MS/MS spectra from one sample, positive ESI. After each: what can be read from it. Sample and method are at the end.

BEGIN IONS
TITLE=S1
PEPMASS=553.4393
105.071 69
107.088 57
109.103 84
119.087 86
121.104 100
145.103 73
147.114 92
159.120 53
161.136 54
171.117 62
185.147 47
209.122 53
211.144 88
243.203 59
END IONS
Tentative composition C40H57O+. Much of the strong signal is not assigned to this ion. Eluted at 377 s. CE 20.

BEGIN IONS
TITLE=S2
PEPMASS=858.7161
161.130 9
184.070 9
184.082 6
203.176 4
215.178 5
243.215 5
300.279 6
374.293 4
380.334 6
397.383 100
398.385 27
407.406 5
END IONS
[M+NH4]+ of C53H92O7; probably Sitoindoside II, CCCCCCCCC=CCCCCCCCC(=O)OCC1OC(OC2CCC3(C)C(=CCC4C3CCC3(C)C(C(C)CCC(CC)C(C)C)CCC43)C2)C(O)C(O)C1O or a near isomer. Eluted at 377 s. CE 20.
Fragment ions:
  m/z 397.383 C29H49+
  m/z 380.334 C27H42N+
  m/z 374.293 C20H40NO5+
  m/z 215.178 C16H23+
  m/z 184.082 C5H14NO6+
Structure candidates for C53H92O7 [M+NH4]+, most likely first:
  Sitoindoside II, CCCCCCCCC=CCCCCCCCC(=O)OCC1OC(OC2CCC3(C)C(=CCC4C3CCC3(C)C(C(C)CCC(CC)C(C)C)CCC43)C2)C(O)C(O)C1O 0.43
  CCCCCCCCCC=CCCCCCCCC(=O)OCC1OC(OC2CCC3(C)C(=CCC4C3CCC3(C)C(C(C)CCC(C)C(C)C)CCC43)C2)C(O)C(O)C1O 0.08
  other 0.49

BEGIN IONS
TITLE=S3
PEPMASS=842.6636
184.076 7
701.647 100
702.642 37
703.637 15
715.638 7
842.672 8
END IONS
The ion is C48H93NO8P+. A better scan would help confirm this. Eluted at 377 s. CE 20.
Fragment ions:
  m/z 842.672 C48H93NO8P+ precursor
  m/z 702.642 C45H84NO4+
  m/z 701.647 C46H85O4+
  m/z 184.076 C12H10NO+

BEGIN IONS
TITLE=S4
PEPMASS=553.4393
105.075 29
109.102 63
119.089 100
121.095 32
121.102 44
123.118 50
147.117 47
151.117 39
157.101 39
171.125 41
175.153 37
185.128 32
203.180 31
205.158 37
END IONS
Tentative composition C40H57O+. Much of the strong signal is not assigned to this ion. Eluted at 378 s. CE 20.

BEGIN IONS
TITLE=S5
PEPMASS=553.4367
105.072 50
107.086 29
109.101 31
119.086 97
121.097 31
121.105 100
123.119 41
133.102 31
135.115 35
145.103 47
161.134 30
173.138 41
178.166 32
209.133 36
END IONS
Tentative composition C40H57O+. A better scan would help confirm this. Much of the strong signal is not assigned to this ion. Eluted at 379 s. CE 20.

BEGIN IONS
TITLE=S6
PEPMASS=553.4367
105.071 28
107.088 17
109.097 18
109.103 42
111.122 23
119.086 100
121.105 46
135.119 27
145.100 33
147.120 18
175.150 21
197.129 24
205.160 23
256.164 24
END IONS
Likely formula C40H56O ([M+H]+, ion C40H57O+). A better scan would help confirm this. Eluted at 379 s. CE 20.
Fragment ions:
  m/z 205.160 C14H21O+
  m/z 175.150 C13H19+
  m/z 145.100 C11H13+
  m/z 135.119 C10H15+
  m/z 119.086 C9H11+
  m/z 109.103 C8H13+
  m/z 105.071 C8H9+

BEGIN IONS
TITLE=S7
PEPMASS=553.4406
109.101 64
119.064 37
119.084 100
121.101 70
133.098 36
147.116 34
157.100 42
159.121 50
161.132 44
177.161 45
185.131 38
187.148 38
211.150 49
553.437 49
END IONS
Tentative composition C40H57O+. A better scan would help confirm this. Much of the strong signal is not assigned to this ion. Eluted at 380 s. CE 20.

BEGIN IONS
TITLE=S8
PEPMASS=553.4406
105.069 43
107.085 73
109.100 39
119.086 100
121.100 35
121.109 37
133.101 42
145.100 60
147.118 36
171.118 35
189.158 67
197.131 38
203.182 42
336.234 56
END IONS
Likely formula C40H56O ([M+H]+, ion C40H57O+). A better scan would help confirm this. Eluted at 381 s. CE 20.
Fragment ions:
  m/z 197.131 C15H17+
  m/z 171.118 C13H15+
  m/z 147.118 C11H15+
  m/z 145.100 C11H13+
  m/z 133.101 C10H13+
  m/z 119.086 C9H11+
  m/z 109.100 C8H13+
  m/z 107.085 C8H11+
  m/z 105.069 C8H9+

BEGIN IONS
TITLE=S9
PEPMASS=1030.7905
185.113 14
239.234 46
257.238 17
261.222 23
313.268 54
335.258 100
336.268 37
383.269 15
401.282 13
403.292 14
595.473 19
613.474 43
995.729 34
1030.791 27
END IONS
Tentative composition C61H108NO11+. This ion alone may not settle the call. Eluted at 381 s. CE 20.
Fragment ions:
  m/z 1030.791 C61H108NO11+ precursor
  m/z 613.474 C35H65O8+
  m/z 401.282 C29H37O+
  m/z 383.269 C29H35+
  m/z 336.268 C24H34N+
  m/z 335.258 C21H35O3+
  m/z 261.222 C18H29O+

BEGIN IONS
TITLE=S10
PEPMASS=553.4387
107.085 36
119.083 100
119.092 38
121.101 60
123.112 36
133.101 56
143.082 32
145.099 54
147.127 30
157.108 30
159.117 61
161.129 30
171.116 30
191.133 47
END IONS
Tentative composition C40H57O+. A better scan would help confirm this. Much of the strong signal is not assigned to this ion. Eluted at 381 s. CE 20.

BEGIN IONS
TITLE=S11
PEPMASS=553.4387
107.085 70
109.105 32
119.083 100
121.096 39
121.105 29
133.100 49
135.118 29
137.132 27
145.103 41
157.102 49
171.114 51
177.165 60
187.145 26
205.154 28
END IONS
Tentative composition C40H57O+. A better scan would help confirm this. Much of the strong signal is not assigned to this ion. Eluted at 382 s. CE 20.

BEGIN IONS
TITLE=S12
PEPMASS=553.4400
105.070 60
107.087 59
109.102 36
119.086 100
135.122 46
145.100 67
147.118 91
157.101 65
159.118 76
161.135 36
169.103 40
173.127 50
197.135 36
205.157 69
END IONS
Tentative composition C40H57O+. Class: Prenol lipids. Eluted at 382 s. CE 20.
Fragment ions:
  m/z 205.157 C14H21O+
  m/z 159.118 C12H15+
  m/z 157.101 C12H13+
  m/z 147.118 C11H15+
  m/z 145.100 C11H13+
  m/z 119.086 C9H11+
  m/z 109.102 C8H13+
  m/z 107.087 C8H11+
  m/z 105.070 C8H9+
Structure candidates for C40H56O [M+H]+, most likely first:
  Rubixanthin, CC(C)=CCCC(C)=CC=CC(C)=CC=CC(C)=CC=CC=C(C)C=CC=C(C)C=CC1=C(C)CC(O)CC1(C)C 0.11
  beta-Cryptoxanthin, CC(C=CC=C(C)C=CC1=C(C)CCCC1(C)C)=CC=CC=C(C)C=CC=C(C)C=CC1=C(C)CC(O)CC1(C)C 0.09
  Zeinoxanthin, CC(C=CC=C(C)C=CC1=C(C)CC(O)CC1(C)C)=CC=CC=C(C)C=CC=C(C)C=CC1C(C)=CCCC1(C)C 0.07
  beta-carotene 15,15' epoxide, CC(C=CC1=C(C)CCCC1(C)C)=CC=CC(C)=CC1OC1C=C(C)C=CC=C(C)C=CC1=C(C)CCCC1(C)C 0.06
  other 0.67

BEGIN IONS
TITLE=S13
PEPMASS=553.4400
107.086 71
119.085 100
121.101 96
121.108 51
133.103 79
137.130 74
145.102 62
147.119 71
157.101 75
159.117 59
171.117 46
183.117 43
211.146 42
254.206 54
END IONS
Tentative composition C40H57O+. Eluted at 383 s. CE 20.
Fragment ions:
  m/z 211.146 C16H19+
  m/z 183.117 C14H15+
  m/z 171.117 C13H15+
  m/z 159.117 C12H15+
  m/z 157.101 C12H13+
  m/z 147.119 C11H15+
  m/z 145.102 C11H13+
  m/z 133.103 C10H13+
  m/z 119.085 C9H11+
  m/z 107.086 C8H11+
Structure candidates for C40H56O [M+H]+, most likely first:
  Rubixanthin, CC(C)=CCCC(C)=CC=CC(C)=CC=CC(C)=CC=CC=C(C)C=CC=C(C)C=CC1=C(C)CC(O)CC1(C)C 0.20
  beta-Cryptoxanthin, CC(C=CC=C(C)C=CC1=C(C)CCCC1(C)C)=CC=CC=C(C)C=CC=C(C)C=CC1=C(C)CC(O)CC1(C)C 0.11
  Zeinoxanthin, CC(C=CC=C(C)C=CC1=C(C)CC(O)CC1(C)C)=CC=CC=C(C)C=CC=C(C)C=CC1C(C)=CCCC1(C)C 0.11
  other 0.58

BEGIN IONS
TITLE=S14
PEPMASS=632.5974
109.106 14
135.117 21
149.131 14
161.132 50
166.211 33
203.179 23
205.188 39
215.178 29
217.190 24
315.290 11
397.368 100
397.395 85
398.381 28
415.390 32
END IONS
Tentative formulas, best first: C41H78NO3+ (score 0.70, explains 68%). Under C41H78NO3+: assigned ions: 415.390 C29H51O+, 397.368 C25H49O3+, 315.290 C19H39O3+, 215.178 C16H23+, 203.179 C15H23+, 161.132 C12H17+, 149.131 C11H17+, 135.117 C10H15+. Eluted at 383 s. CE 20.

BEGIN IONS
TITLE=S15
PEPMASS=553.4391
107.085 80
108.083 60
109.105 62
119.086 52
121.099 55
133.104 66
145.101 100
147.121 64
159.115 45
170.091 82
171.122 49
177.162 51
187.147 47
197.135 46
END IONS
The ion is C40H57O+. A better scan would help confirm this. Much of the strong signal is not assigned to this ion. Eluted at 384 s. CE 20.

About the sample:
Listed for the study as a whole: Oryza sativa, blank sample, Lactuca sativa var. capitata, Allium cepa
Mass spectrometer: Waters Xevo G2 Q-Tof
Run details: organism: Arachis hypogaea; tissue: leaf, stem; growth med: soil (promix and vermiculite)
Title: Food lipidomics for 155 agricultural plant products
